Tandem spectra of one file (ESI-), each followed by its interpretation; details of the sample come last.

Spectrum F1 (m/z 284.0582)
  (59.016 17) (C2H3O2-)
  (79.958 100)
  (80.964 28)
  (108.996 17) (C2H5O3S- (C10H9NO2 lost))
  (124.004 38)
  (136.008 97) (C3H6NO3S- (C9H8O2 lost))
  (138.022 71) (C6H4NO3- (C6H10O2S lost))
  (162.026 17)
  (182.012 58) (C7H4NO5- (C5H10S lost))
  (224.020 28)
-> Best ion formula, uncertain: C12H14NO5S-. (p = 0.54). Eluted at 4.8 min.

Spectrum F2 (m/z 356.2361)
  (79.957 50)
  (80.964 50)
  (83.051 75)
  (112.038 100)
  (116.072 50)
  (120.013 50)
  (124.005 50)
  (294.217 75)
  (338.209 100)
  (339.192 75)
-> Small ions: 116.072 C5H10NO2-. No confident formula. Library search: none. Eluted at 4.8 min.

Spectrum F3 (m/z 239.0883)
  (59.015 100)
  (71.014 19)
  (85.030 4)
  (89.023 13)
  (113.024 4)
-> Small ions: 71.014 C3H3O2-, 59.015 C2H3O2-. No confident formula. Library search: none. Eluted at 4.9 min.

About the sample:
Source: Haliotis discus hannai
Instrument: ABI Sciex 5600 TripleTOF
Study design: Juvenile Pacific abalone were acclimated at 10 °C or 30 °C for 62 days, then exposed to acute 31 °C heat stress. Hepatopancreas metabolomes were compared before and after heat exposure to study metabolic adaptation to heat.
Run details: treatment: 31 °C acute heat for 3 hours; material: hepatopancreas; method: negative ion mode, HILIC; acclimation: 30 °C for 62 days; heat exposure: group H exposure to 31°C for 3hours
Project: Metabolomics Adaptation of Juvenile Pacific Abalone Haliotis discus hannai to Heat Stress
